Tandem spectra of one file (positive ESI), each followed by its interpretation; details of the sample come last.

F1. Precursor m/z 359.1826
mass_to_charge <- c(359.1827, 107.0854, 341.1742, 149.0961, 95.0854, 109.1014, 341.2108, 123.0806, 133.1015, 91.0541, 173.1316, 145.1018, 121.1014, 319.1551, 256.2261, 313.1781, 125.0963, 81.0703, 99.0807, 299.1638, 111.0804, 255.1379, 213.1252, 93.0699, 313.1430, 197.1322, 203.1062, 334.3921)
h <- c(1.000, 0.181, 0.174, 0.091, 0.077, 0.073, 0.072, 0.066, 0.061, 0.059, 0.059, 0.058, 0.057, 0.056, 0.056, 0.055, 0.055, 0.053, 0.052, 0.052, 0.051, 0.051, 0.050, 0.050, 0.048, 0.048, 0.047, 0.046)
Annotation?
By mass alone: 145.1018 C11H13+, 133.1015 C10H13+, 125.0963 C8H13O+, 123.0806 C8H11O+, 121.1014 C9H13+, 109.1014 C8H13+, 107.0854 C8H11+, 99.0807 C6H11O+, 95.0854 C7H11+, 93.0699 C7H9+, 91.0541 C7H7+, 81.0703 C6H9+. RT 475 s.

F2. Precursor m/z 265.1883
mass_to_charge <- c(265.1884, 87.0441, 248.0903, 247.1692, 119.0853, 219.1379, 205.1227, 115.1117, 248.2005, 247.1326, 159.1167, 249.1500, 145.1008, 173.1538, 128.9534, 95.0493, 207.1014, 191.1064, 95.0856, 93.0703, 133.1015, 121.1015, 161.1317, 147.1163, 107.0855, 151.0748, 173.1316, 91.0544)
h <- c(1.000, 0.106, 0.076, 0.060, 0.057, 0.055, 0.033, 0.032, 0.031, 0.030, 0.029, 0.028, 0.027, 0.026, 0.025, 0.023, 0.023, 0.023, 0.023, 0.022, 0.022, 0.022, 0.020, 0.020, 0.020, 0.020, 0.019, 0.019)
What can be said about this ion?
By mass alone: 161.1317 C12H17+, 95.0856 C7H11+, 87.0441 C4H7O2+. RT 478 s.

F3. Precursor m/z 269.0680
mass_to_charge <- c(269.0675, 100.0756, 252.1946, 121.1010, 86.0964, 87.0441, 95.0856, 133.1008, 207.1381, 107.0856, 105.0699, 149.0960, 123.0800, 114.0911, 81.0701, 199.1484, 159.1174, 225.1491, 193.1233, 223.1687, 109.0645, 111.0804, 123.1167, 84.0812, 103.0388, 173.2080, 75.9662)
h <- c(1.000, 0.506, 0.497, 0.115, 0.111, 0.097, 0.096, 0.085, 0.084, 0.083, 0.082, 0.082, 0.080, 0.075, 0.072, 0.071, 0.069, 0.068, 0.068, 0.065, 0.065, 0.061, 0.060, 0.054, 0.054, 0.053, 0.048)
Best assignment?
By mass alone: 133.1008 C10H13+, 121.1010 C9H13+, 107.0856 C8H11+, 105.0699 C8H9+, 103.0388 C4H7O3+, 95.0856 C7H11+, 87.0441 C4H7O2+, 84.0812 C5H10N+, 81.0701 C6H9+. RT 479 s.

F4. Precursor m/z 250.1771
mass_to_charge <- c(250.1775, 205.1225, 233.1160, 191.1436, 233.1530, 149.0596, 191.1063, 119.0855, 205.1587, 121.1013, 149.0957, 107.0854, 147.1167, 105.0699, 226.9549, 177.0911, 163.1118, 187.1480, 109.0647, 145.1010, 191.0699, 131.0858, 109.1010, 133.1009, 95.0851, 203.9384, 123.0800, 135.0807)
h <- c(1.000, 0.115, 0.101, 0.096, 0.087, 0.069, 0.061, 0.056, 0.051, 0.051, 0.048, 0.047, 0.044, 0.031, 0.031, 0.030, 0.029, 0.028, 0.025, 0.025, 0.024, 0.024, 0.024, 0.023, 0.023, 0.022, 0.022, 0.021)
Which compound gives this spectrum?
By mass alone: 109.1010 C8H13+, 95.0851 C7H11+. RT 479 s.

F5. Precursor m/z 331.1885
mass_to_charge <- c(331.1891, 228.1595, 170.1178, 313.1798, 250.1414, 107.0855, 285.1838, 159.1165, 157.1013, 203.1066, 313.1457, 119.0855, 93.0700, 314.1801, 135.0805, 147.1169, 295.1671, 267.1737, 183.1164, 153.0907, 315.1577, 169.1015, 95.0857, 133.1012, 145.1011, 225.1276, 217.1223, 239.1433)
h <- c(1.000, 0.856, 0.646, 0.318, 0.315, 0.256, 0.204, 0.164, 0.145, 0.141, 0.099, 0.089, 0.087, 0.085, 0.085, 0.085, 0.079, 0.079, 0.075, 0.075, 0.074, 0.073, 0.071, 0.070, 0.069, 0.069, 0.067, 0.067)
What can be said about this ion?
By mass alone: 170.1178 C9H16NO2+, 159.1165 C12H15+, 157.1013 C12H13+, 147.1169 C11H15+, 145.1011 C11H13+, 133.1012 C10H13+, 119.0855 C9H11+, 107.0855 C8H11+, 95.0857 C7H11+, 93.0700 C7H9+. RT 480 s.

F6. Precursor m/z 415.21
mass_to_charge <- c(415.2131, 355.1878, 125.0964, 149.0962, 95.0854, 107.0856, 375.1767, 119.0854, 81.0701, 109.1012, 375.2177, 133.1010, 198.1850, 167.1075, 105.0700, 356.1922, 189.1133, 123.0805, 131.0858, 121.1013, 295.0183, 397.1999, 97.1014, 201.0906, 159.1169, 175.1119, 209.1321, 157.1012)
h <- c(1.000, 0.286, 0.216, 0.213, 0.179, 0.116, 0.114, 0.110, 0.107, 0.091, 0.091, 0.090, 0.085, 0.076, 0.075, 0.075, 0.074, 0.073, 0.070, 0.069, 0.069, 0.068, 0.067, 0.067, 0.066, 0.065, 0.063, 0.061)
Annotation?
By mass alone: 167.1075 C10H15O2+, 159.1169 C12H15+, 157.1012 C12H13+, 149.0962 C10H13O+, 133.1010 C10H13+, 131.0858 C10H11+, 125.0964 C8H13O+, 121.1013 C9H13+, 119.0854 C9H11+, 109.1012 C8H13+, 107.0856 C8H11+, 105.0700 C8H9+, 97.1014 C7H13+, 95.0854 C7H11+, 81.0701 C6H9+. RT 481 s.

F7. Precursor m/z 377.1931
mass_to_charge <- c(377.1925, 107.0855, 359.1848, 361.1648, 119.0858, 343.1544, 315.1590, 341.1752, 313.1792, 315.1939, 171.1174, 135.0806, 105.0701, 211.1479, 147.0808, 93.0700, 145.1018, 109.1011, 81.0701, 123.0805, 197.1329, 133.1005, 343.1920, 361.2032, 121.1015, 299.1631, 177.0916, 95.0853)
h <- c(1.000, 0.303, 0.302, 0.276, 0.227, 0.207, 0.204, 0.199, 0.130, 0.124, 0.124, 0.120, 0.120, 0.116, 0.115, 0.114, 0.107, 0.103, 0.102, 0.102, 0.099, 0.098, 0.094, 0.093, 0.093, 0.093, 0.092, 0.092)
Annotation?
By mass alone: 171.1174 C13H15+, 145.1018 C11H13+, 135.0806 C9H11O+, 133.1005 C10H13+, 121.1015 C9H13+, 119.0858 C9H11+, 109.1011 C8H13+, 107.0855 C8H11+, 105.0701 C8H9+, 95.0853 C7H11+, 93.0700 C7H9+, 81.0701 C6H9+. RT 482 s.

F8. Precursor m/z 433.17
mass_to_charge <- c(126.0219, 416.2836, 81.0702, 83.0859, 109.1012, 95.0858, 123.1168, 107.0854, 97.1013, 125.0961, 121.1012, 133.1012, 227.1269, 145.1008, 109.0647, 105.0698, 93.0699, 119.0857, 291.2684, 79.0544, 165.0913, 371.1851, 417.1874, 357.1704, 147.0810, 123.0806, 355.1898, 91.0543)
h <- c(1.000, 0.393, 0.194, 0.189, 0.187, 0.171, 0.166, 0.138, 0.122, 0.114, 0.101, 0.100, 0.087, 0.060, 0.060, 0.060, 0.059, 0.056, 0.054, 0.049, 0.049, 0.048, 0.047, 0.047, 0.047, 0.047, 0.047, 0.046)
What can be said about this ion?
By mass alone: 145.1008 C11H13+, 133.1012 C10H13+, 123.1168 C9H15+, 121.1012 C9H13+, 119.0857 C9H11+, 109.1012 C8H13+, 107.0854 C8H11+, 105.0698 C8H9+, 97.1013 C7H13+, 95.0858 C7H11+, 93.0699 C7H9+, 83.0859 C6H11+, 81.0702 C6H9+. RT 482 s.

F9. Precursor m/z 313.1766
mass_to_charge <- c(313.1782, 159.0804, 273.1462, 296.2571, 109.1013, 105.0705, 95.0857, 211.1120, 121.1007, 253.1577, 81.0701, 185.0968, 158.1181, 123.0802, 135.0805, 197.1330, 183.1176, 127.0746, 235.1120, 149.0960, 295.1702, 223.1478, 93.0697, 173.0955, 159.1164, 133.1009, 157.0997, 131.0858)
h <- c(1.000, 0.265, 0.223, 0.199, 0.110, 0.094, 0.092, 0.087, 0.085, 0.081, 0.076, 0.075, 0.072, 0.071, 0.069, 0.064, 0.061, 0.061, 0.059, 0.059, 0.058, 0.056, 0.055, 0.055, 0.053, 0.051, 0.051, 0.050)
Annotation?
By mass alone: 159.1164 C12H15+, 158.1181 C8H16NO2+, 133.1009 C10H13+, 131.0858 C10H11+, 121.1007 C9H13+, 109.1013 C8H13+, 105.0705 C8H9+, 95.0857 C7H11+, 93.0697 C7H9+, 81.0701 C6H9+. RT 485 s.

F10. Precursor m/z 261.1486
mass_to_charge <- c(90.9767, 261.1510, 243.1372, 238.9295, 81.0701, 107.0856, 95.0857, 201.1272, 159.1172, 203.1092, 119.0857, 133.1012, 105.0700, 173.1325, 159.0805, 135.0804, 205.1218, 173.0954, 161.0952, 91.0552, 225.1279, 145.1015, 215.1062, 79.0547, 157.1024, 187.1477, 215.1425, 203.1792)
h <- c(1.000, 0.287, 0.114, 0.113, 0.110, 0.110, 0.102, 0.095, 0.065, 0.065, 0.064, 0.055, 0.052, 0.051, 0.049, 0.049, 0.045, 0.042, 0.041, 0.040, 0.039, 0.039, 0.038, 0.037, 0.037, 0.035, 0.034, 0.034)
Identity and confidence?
By mass alone: 173.1325 C13H17+, 159.1172 C12H15+, 133.1012 C10H13+, 119.0857 C9H11+, 107.0856 C8H11+, 105.0700 C8H9+, 95.0857 C7H11+, 81.0701 C6H9+. RT 485 s.

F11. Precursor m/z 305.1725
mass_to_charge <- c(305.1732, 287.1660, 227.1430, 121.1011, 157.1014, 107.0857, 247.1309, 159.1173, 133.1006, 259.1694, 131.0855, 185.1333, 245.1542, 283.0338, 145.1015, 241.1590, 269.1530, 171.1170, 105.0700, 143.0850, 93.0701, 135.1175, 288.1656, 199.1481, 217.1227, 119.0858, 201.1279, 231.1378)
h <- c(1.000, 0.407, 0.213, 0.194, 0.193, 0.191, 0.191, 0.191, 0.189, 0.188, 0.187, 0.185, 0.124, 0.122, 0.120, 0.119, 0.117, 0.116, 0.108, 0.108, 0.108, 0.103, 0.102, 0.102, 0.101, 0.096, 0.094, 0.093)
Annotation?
By mass alone: 143.0850 C11H11+, 135.1175 C10H15+, 133.1006 C10H13+, 121.1011 C9H13+, 119.0858 C9H11+, 107.0857 C8H11+, 105.0700 C8H9+, 93.0701 C7H9+. RT 486 s.

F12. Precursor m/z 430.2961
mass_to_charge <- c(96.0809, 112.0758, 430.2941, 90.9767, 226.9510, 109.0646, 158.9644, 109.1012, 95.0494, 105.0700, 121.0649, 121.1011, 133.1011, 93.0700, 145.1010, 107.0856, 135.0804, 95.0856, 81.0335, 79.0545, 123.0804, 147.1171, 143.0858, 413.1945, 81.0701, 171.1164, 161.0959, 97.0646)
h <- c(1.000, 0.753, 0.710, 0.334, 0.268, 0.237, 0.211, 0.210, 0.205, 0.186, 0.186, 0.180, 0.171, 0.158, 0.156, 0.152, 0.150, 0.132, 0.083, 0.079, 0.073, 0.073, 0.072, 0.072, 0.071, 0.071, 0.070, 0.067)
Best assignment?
By mass alone: 171.1164 C13H15+, 147.1171 C11H15+, 145.1010 C11H13+, 143.0858 C11H11+, 133.1011 C10H13+, 121.1011 C9H13+, 121.0649 C8H9O+, 112.0758 C6H10NO+, 109.1012 C8H13+, 107.0856 C8H11+, 105.0700 C8H9+, 96.0809 C6H10N+, 95.0856 C7H11+, 95.0494 C6H7O+, 93.0700 C7H9+, 81.0701 C6H9+, 79.0545 C6H7+. RT 486 s.

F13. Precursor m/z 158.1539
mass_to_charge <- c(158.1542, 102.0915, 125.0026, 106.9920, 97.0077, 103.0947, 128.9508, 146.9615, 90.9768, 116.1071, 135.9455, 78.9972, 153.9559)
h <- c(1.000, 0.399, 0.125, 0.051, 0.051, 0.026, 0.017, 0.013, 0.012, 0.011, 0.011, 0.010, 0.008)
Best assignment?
By mass alone: 102.0915 C5H12NO+. RT 487 s.

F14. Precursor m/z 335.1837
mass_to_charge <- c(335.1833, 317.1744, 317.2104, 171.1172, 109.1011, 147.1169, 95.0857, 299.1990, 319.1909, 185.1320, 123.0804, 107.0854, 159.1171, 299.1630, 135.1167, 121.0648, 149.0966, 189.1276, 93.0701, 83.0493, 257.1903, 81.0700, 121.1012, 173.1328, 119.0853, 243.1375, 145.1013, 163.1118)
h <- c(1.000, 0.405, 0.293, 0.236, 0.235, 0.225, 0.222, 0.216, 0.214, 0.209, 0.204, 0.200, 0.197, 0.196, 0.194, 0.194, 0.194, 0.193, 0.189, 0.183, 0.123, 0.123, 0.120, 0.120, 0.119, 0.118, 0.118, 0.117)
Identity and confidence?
By mass alone: 173.1328 C13H17+, 171.1172 C13H15+, 159.1171 C12H15+, 149.0966 C10H13O+, 147.1169 C11H15+, 145.1013 C11H13+, 135.1167 C10H15+, 121.1012 C9H13+, 119.0853 C9H11+, 109.1011 C8H13+, 107.0854 C8H11+, 95.0857 C7H11+, 93.0701 C7H9+, 83.0493 C5H7O+, 81.0700 C6H9+. RT 488 s.

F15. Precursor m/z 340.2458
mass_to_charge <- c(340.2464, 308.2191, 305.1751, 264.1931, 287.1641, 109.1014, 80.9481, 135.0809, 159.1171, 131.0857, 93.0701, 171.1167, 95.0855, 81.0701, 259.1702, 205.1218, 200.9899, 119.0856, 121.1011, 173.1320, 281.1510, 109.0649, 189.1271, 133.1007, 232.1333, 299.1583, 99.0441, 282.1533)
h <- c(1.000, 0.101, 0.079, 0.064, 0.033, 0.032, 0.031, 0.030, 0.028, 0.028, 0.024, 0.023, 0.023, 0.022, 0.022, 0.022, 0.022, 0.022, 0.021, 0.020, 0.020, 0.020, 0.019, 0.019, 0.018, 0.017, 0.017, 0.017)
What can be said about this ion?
By mass alone: 135.0809 C9H11O+, 133.1007 C10H13+, 131.0857 C10H11+, 121.1011 C9H13+, 119.0856 C9H11+, 109.1014 C8H13+, 109.0649 C7H9O+, 95.0855 C7H11+, 93.0701 C7H9+, 81.0701 C6H9+. RT 489 s.

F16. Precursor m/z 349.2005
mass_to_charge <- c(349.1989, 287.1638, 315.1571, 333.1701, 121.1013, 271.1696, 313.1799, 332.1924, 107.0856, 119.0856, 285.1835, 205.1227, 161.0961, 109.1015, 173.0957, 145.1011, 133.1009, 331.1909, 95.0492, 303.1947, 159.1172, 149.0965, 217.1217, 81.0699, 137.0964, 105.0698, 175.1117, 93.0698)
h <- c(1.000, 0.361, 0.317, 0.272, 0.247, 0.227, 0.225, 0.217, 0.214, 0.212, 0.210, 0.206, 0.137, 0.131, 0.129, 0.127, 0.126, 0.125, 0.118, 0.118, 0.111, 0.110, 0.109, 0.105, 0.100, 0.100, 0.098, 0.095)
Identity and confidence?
By mass alone: 159.1172 C12H15+, 149.0965 C10H13O+, 145.1011 C11H13+, 137.0964 C9H13O+, 133.1009 C10H13+, 121.1013 C9H13+, 119.0856 C9H11+, 109.1015 C8H13+, 107.0856 C8H11+, 105.0698 C8H9+, 95.0492 C6H7O+, 93.0698 C7H9+, 81.0699 C6H9+. RT 490 s.

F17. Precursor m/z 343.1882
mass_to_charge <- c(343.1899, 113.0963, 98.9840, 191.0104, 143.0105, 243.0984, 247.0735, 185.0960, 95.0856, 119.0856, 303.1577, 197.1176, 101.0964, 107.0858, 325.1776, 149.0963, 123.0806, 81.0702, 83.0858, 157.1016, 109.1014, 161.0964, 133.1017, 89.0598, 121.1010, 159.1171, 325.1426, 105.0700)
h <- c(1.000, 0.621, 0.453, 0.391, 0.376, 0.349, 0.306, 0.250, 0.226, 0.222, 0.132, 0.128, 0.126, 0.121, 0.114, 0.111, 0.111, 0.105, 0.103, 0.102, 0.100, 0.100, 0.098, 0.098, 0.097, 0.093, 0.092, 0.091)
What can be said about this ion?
By mass alone: 159.1171 C12H15+, 157.1016 C12H13+, 149.0963 C10H13O+, 133.1017 C10H13+, 123.0806 C8H11O+, 121.1010 C9H13+, 119.0856 C9H11+, 113.0963 C7H13O+, 109.1014 C8H13+, 107.0858 C8H11+, 105.0700 C8H9+, 101.0964 C6H13O+, 95.0856 C7H11+, 89.0598 C4H9O2+, 83.0858 C6H11+, 81.0702 C6H9+. RT 490 s.

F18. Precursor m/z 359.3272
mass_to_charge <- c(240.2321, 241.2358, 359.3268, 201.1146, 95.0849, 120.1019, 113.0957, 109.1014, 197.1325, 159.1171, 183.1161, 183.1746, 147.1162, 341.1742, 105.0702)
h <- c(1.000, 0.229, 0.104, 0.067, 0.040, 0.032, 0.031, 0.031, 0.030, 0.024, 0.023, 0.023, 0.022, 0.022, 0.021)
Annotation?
No confident match or formula. RT 491 s.

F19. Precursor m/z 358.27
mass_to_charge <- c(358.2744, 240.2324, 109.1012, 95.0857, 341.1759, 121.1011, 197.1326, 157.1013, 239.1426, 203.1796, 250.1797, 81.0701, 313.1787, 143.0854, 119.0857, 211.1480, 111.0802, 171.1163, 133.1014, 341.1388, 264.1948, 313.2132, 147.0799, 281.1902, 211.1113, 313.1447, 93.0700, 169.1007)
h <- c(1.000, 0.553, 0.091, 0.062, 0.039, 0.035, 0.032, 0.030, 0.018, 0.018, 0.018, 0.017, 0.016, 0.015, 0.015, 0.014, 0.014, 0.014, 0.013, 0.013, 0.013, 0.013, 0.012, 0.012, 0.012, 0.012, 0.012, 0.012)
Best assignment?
By mass alone: 157.1013 C12H13+, 121.1011 C9H13+, 109.1012 C8H13+, 95.0857 C7H11+. RT 492 s.

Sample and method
Source given for the study: environmental samples
Instrument: Q Exactive
Preparation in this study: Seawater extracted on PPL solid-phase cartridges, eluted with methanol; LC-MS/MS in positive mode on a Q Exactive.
Method: positive mode
Extract: PPL solid-phase extraction
Material: seawater dissolved organic matter
Title: Marine DOM Hawaii K-Bay Survey
Tags: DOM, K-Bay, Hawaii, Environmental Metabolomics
